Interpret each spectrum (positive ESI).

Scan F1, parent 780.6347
**TALL (above 20% of base peak)** 104.107 [C5H14NO+] 132.102 [C6H14NO2+] 236.149 [C10H22NO5+] 780.642 [C46H86NO8+ (precursor)]
**MEDIUM (5-20%)** 95.086 [C7H11+] 149.019 498.380 [C28H52NO6+] 500.395 [C28H54NO6+] 501.397 516.391 [C28H54NO7+]
Which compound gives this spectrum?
C46H86NO8+; most likely C46H85NO8 as [M+H]+. No structure assigned. Confidence 0.73. Observed at 732 s.

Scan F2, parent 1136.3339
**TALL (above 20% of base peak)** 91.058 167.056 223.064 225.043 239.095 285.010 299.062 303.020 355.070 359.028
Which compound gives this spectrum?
Likely siloxane background ion. Confidence 0.95. Observed at 737 s.

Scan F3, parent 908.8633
**TALL (above 20% of base peak)** 71.086 [C5H11+] 81.071 [C6H9+] 83.086 [C6H11+] 85.102 [C6H13+] 95.086 [C7H11+] 97.102 [C7H13+] 105.070 [C8H9+] 109.102 [C8H13+] 123.117 149.019
What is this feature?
C57H114NO6+; most likely C57H110O6 as [M+NH4]+. No structure assigned. Class: Glycerolipids. Confidence 0.88. Observed at 758 s.

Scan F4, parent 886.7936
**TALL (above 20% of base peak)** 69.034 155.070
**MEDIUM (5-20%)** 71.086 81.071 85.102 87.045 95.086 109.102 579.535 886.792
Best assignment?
By mass alone: 109.102 C8H13+, 95.086 C7H11+, 87.045 C4H7O2+, 85.102 C6H13+, 81.071 C6H9+, 71.086 C5H11+, 69.034 C4H5O+. Observed at 760 s.

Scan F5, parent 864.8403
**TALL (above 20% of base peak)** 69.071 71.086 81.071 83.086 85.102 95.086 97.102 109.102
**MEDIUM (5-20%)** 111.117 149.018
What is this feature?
By mass alone: 111.117 C8H15+, 109.102 C8H13+, 97.102 C7H13+, 95.086 C7H11+, 85.102 C6H13+, 83.086 C6H11+, 81.071 C6H9+, 71.086 C5H11+, 69.071 C5H9+. Observed at 764 s.

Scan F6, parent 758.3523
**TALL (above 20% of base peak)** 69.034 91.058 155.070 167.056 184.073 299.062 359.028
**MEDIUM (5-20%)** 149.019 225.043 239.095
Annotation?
By mass alone: 69.034 C4H5O+. Observed at 784 s.

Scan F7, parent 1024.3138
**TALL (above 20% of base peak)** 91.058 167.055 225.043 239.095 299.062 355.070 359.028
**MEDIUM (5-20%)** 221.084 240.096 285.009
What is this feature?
Likely siloxane background ion. Confidence 0.95. Observed at 788 s.

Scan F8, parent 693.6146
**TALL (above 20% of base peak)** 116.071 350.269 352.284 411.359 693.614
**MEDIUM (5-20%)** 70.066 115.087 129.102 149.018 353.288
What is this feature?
By mass alone: 116.071 C5H10NO2+, 115.087 C5H11N2O+, 70.066 C4H8N+. Possible markers: 70.066 (proline immonium). Observed at 789 s.

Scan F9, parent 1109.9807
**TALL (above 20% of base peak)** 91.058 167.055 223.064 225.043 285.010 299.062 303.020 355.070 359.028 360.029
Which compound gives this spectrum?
Likely siloxane background ion. Confidence 0.95. Observed at 799 s.

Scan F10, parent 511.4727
**TALL (above 20% of base peak)** 57.071 [C4H9+] 71.086 [C5H11+] 85.102 [C6H13+] 101.060 [C5H9O2+] 111.044 [C6H7O2+] 129.055 [C6H9O3+] 147.065 [C6H11O4+]
**MEDIUM (5-20%)** 89.060 99.117 [C7H15+] 149.019
Annotation?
Ion formula C32H63O4+; adduct and structure open. Class: Fatty Acyls. A better scan would help confirm this. Confidence 0.94. Observed at 802 s.

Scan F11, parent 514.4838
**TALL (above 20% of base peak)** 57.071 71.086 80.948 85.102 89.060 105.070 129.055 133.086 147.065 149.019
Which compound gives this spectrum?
By mass alone: 105.070 C8H9+, 89.060 C4H9O2+, 85.102 C6H13+, 71.086 C5H11+, 57.071 C4H9+. Possible markers: 89.060 (polyethylene glycol unit). Observed at 829 s.

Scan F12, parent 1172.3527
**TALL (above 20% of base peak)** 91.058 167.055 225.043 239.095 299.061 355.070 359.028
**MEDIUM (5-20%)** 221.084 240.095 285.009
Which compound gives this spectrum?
Likely siloxane background ion. Confidence 0.95. Observed at 839 s.

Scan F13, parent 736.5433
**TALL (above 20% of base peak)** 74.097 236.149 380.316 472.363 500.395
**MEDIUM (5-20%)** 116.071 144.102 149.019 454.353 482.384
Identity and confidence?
By mass alone: 116.071 C5H10NO2+, 74.097 C4H12N+. Observed at 848 s.

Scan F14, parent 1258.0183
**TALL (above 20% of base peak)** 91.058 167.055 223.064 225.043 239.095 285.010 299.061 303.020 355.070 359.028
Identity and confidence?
Likely siloxane background ion. Confidence 0.95. Observed at 855 s.

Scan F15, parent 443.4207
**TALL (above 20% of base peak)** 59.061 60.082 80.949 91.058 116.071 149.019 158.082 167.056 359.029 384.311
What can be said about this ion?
By mass alone: 158.082 C7H12NO3+, 116.071 C5H10NO2+, 60.082 C3H10N+, 59.061 C2H7N2+. Observed at 861 s.

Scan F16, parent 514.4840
**TALL (above 20% of base peak)** 57.071 [C4H9+] 71.086 [C5H11+] 80.949 85.102 [C6H13+] 89.060 90.977 105.070 [C8H9+] 129.055 [C6H9O3+] 149.019 371.163
Best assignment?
Ion formula probably C31H64NO4+. This spectrum alone may not be enough to confirm it. Confidence 0.60. Observed at 873 s.

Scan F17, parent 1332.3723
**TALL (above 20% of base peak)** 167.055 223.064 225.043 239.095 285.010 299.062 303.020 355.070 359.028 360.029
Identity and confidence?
Likely siloxane background ion. Confidence 0.95. Observed at 881 s.

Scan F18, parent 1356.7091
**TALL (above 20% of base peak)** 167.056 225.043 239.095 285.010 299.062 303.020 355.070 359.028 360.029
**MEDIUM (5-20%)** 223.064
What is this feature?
Likely siloxane background ion. Confidence 0.95. Observed at 890 s.

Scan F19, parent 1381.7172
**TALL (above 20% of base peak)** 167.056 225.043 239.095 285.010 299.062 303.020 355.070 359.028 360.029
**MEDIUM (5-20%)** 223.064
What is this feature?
Likely siloxane background ion. Confidence 0.95. Observed at 895 s.

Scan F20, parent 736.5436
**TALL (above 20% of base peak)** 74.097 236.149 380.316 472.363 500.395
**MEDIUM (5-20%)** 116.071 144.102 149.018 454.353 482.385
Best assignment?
By mass alone: 116.071 C5H10NO2+, 74.097 C4H12N+. Observed at 934 s.

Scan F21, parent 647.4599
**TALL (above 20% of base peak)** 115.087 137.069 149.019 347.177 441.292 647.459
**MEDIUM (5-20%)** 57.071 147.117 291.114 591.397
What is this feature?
By mass alone: 147.117 C11H15+, 115.087 C5H11N2O+, 57.071 C4H9+. Observed at 936 s.

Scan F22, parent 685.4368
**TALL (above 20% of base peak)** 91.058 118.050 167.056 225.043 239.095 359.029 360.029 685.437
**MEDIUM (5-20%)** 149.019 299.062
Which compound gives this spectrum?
Likely siloxane background ion. Confidence 0.95. Observed at 937 s.

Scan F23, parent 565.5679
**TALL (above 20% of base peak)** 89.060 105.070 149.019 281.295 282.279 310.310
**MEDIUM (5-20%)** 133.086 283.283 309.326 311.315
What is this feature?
Tentatively N-[2-(hexadecanoylamino)ethyl]octadecanamide, CCCCCCCCCCCCCCCCCC(=O)NCCNC(=O)CCCCCCCCCCCCCCC or a related isomer (C36H72N2O2, [M+H]+). Observed at 937 s.

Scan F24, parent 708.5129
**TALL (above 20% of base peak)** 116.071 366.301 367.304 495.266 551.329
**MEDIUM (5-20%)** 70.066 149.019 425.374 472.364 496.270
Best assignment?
By mass alone: 116.071 C5H10NO2+, 70.066 C4H8N+. Observed at 937 s.

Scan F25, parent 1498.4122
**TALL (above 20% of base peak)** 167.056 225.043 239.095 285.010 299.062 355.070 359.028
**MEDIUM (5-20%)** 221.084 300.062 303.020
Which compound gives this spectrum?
Likely siloxane background ion. Confidence 0.95. Observed at 947 s.

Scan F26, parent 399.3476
**TALL (above 20% of base peak)** 57.071 [C4H9+] 71.086 [C5H11+] 73.029 [C3H5O2+] 80.949 85.102 [C6H13+] 101.060 [C5H9O2+] 111.044 [C6H7O2+] 129.055 [C6H9O3+] 147.065 [C6H11O4+] 149.018
What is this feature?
C24H47O4+; most likely C24H46O4 as [M+H]+. No structure assigned. Class: Fatty Acyls. Confidence 0.98. Observed at 950 s.
Ranked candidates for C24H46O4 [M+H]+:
  bis(7-methyloctyl) hexanedioate, CC(C)CCCCCCOC(=O)CCCCC(=O)OCCCCCCC(C)C (0.17)
  6-(16-methylheptadecoxy)-6-oxohexanoic acid, CC(C)CCCCCCCCCCCCCCCOC(=O)CCCCC(=O)O (0.05)
  dinonyl hexanedioate, CCCCCCCCCOC(=O)CCCCC(=O)OCCCCCCCCC (0.03)
  6-octadecoxy-6-oxohexanoic acid, CCCCCCCCCCCCCCCCCCOC(=O)CCCCC(=O)O (0.03)
  not listed (0.72)

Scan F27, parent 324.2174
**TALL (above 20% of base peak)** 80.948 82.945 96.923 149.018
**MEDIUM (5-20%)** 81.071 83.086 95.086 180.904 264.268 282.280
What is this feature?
Ion formula probably C18H30NO4+. Some main peaks are unassigned, so the spectrum may be mixed. Observed at 972 s.

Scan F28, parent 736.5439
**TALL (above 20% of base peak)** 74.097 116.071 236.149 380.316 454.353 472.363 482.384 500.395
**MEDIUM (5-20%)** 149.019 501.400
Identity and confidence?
By mass alone: 116.071 C5H10NO2+, 74.097 C4H12N+. Observed at 982 s.

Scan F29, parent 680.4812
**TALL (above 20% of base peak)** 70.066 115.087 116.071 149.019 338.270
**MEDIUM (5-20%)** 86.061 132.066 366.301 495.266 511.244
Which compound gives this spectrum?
By mass alone: 132.066 C5H10NO3+, 116.071 C5H10NO2+, 115.087 C5H11N2O+, 86.061 C4H8NO+, 70.066 C4H8N+. Possible markers: 70.066 (proline immonium). Observed at 1000 s.

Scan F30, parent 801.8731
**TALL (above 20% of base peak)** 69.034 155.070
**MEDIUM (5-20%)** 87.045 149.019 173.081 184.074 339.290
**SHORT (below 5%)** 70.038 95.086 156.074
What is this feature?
By mass alone: 87.045 C4H7O2+, 69.034 C4H5O+. Observed at 1054 s.

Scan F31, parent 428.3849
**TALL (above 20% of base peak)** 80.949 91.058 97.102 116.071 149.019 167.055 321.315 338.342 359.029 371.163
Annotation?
By mass alone: 116.071 C5H10NO2+, 97.102 C7H13+. Observed at 1093 s.

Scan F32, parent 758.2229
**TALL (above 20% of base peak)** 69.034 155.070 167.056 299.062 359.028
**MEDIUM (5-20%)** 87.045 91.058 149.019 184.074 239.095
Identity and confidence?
Likely siloxane background ion. Confidence 0.95. Observed at 1096 s.

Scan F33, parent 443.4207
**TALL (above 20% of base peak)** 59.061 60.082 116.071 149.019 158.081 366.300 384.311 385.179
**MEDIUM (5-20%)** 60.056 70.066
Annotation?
By mass alone: 116.071 C5H10NO2+, 70.066 C4H8N+, 60.082 C3H10N+, 59.061 C2H7N2+. Possible markers: 70.066 (proline immonium). Observed at 1133 s.

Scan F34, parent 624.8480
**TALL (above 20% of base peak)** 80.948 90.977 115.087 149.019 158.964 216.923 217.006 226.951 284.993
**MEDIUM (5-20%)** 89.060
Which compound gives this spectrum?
Likely inorganic or metal-containing ion. Confidence 0.80. Observed at 1159 s.

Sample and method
Organism: Mus musculus
MS platform: Q Exactive Plus
Study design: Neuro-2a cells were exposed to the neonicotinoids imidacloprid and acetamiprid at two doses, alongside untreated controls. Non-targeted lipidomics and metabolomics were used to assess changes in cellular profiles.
Strain: Neuro-2a
Treatment: untreated control
Dose: 0
Material: cells
Title: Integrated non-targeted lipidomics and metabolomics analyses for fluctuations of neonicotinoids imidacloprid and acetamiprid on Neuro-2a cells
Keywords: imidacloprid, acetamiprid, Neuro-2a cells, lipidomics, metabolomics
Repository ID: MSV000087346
